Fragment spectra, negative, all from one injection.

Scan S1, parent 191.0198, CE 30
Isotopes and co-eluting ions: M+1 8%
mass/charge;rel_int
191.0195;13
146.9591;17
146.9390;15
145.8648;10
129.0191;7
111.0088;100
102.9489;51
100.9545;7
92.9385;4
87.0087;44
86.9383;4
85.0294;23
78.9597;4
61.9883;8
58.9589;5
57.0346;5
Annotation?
[M-H]- of C6H8O7; best candidate, uncertain: Citric acid, O=C(O)CC(O)(CC(=O)O)C(=O)O. Retention time: 4.7 min.
Annotated peaks: m/z 191.0195 C6H7O7- precursor | m/z 129.0191 C5H5O4- (loss of CH2O3) | m/z 111.0088 C5H3O3- (loss of CH4O4) | m/z 87.0087 C3H3O3- (loss of C3H4O4) | m/z 85.0294 C4H5O2- (loss of C2H2O5) | m/z 57.0346 C3H5O- (loss of C3H2O6)
Possible structures for C6H8O7 [M-H]- (probability): Citric acid, O=C(O)CC(O)(CC(=O)O)C(=O)O: 0.56 | other: 0.44

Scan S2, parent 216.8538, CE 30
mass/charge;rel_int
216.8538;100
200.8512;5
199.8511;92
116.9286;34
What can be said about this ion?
Reads as inorganic or metal-containing ion. Retention time: 4.7 min.

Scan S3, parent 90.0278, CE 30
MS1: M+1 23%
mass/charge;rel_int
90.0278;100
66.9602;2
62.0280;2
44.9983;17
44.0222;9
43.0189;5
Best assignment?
Ion formula C3H5O3-; adduct and structure open. The selected precursor is its M+1 isotope peak. Retention time: 4.7 min.

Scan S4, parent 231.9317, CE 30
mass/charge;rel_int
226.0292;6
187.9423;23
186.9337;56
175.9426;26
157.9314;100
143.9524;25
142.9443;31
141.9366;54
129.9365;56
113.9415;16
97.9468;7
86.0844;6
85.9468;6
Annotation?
Reads as inorganic or metal-containing ion. Retention time: 4.7 min.

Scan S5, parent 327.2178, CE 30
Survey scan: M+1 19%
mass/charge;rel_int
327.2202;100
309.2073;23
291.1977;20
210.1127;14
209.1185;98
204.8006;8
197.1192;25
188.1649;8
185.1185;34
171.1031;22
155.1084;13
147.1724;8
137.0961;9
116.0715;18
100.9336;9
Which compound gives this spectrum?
Mass differences fit H2O to 309.2073, 2 H2O to 291.1977. Formula candidates: C18H31O5- 0.95. If right, neutral C18H32O5, [M-H]-. Assuming C18H31O5-: assigned ions: 309.2073 C18H29O4-, 209.1185 C12H17O3-, 197.1192 C11H17O3-, 185.1185 C10H17O3-, 171.1031 C9H15O3-, 155.1084 C9H15O2-. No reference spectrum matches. Retention time: 4.7 min.

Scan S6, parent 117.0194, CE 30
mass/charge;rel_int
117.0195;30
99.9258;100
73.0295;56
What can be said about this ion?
Ion formula C4H5O4-; adduct and structure open. The spectrum may be mixed. Retention time: 4.7 min.

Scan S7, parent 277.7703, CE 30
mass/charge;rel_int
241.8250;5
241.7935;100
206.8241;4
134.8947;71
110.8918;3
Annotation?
Reads as inorganic or metal-containing ion. Retention time: 4.7 min.

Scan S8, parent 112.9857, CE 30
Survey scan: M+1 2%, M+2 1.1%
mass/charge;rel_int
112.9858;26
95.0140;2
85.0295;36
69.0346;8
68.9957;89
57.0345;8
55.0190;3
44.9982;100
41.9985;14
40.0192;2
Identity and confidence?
Ion formula C2F3O2-; adduct and structure open. Retention time: 4.7 min.

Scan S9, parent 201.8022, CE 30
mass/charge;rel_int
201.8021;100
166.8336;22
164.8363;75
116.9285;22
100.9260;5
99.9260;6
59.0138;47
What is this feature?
Reads as inorganic or metal-containing ion. The spectrum may be mixed. Retention time: 4.7 min.

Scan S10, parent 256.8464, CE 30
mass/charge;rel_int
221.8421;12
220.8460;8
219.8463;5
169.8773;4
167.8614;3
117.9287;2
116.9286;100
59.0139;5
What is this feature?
Reads as inorganic or metal-containing ion. Retention time: 4.7 min.

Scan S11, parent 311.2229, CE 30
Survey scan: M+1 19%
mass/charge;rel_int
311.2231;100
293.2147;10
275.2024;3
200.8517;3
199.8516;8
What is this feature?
C18H31O4-; most likely C18H32O4 as [M-H]-. No structure assigned. Retention time: 4.7 min.

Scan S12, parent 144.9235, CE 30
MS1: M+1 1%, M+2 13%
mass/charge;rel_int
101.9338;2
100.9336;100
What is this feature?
Reads as inorganic or metal-containing ion. This scan alone may not settle the call. Retention time: 4.7 min.

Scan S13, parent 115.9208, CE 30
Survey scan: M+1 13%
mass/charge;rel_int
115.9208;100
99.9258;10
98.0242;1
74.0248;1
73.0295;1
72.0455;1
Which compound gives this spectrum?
Formula: undetermined. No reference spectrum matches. Retention time: 4.7 min.

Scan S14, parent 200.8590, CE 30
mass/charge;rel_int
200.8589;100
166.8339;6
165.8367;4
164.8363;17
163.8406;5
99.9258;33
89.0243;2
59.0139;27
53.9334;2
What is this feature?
Reads as inorganic or metal-containing ion. The spectrum may be mixed. Retention time: 4.7 min.

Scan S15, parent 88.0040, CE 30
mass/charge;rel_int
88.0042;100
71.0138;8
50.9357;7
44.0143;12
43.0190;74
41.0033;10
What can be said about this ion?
Mass differences fit CO2 to 44.0143. By mass alone: 41.0033 C2HO-. Formula: undetermined. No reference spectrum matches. Retention time: 4.7 min.

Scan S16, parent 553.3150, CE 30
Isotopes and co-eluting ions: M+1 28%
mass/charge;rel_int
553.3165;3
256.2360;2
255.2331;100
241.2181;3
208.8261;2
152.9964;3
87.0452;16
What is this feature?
Ion formula probably C26H50O10P-. Retention time: 4.7 min.
Annotated peaks: m/z 553.3165 C26H50O10P- precursor | m/z 255.2331 C16H31O2- | m/z 87.0452 C4H7O2-

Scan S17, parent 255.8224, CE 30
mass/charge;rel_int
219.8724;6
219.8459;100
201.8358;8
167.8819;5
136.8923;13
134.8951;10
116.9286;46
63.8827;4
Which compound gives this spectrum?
Reads as inorganic or metal-containing ion. Retention time: 4.7 min.

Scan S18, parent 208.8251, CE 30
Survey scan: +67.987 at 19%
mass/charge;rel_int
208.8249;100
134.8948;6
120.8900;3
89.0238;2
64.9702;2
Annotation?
Reads as inorganic or metal-containing ion. Retention time: 4.7 min.

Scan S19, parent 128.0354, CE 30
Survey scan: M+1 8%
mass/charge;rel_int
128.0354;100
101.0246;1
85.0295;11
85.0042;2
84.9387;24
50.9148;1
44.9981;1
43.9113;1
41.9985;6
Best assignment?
Ion formula C5H6NO3-; adduct and structure open. Retention time: 4.8 min.

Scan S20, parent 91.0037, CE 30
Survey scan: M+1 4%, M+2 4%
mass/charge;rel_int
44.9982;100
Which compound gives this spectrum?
Ion formula C2H3O4-; adduct and structure open. This scan alone may not settle the call. Retention time: 4.8 min.
Annotated peaks: m/z 44.9982 CHO2- (loss of CH2O2)

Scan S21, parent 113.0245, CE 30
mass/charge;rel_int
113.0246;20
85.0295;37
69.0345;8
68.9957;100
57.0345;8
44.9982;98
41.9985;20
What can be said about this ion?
Ion formula C5H5O3-; adduct and structure open. Possibly formed in the source. The spectrum may be mixed. Retention time: 4.8 min.
Annotated peaks: m/z 113.0246 C5H5O3- precursor | m/z 85.0295 C4H5O2- (loss of CO) | m/z 69.0345 C4H5O- (loss of CO2) | m/z 57.0345 C3H5O- (loss of C2O2) | m/z 44.9982 CHO2- (loss of C4H4O)

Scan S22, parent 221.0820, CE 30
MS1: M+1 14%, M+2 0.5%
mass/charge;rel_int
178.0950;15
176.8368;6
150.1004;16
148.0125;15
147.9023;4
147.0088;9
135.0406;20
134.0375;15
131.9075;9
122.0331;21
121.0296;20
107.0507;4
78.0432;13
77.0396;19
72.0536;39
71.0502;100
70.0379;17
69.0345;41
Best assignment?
[M-H]- of C12H14O4; best candidate, uncertain: Monobutyl phthalate, CCCCOC(=O)c1ccccc1C(=O)O. Retention time: 4.8 min.
Annotated peaks: m/z 134.0375 C8H6O2-• | m/z 121.0296 C7H5O2- (loss of C5H8O2) | m/z 107.0507 C7H7O- (loss of C5H6O3) | m/z 77.0396 C6H5- (loss of C6H8O4) | m/z 71.0502 C4H7O- (loss of C8H6O3) | m/z 69.0345 C4H5O- (loss of C8H8O3)
Possible structures for C12H14O4 [M-H]- (probability): Monobutyl phthalate, CCCCOC(=O)c1ccccc1C(=O)O: 0.57 | Diethyl phthalate, CCOC(=O)c1ccccc1C(=O)OCC: 0.05 | other: 0.38

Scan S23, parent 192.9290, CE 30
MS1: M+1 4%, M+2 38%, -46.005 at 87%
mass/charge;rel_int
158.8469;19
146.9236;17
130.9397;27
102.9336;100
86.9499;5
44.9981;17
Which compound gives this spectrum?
Reads as inorganic or metal-containing ion. Retention time: 4.8 min.

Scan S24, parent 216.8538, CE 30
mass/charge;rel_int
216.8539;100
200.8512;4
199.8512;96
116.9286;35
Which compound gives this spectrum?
Reads as inorganic or metal-containing ion. Retention time: 4.8 min.

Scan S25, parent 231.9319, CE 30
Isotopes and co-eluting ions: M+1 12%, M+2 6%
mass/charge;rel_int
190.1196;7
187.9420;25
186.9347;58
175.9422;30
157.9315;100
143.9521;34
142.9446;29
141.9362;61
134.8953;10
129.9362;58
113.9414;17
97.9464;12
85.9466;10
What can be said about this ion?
Reads as inorganic or metal-containing ion. Retention time: 4.8 min.

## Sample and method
Species: Lacticaseibacillus casei
Instrument: Thermo Orbitrap Exploris 120
Study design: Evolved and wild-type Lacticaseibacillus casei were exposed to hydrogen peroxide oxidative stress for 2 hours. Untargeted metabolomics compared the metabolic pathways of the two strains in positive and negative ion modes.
Dose: 1.5 mM
Medium: MRS
Method: negative ion mode, reversed phase
Time: 2 hours
Genotype: wild type
Treatment: hydrogen peroxide oxidative stress
Material: bacterial cells
Project: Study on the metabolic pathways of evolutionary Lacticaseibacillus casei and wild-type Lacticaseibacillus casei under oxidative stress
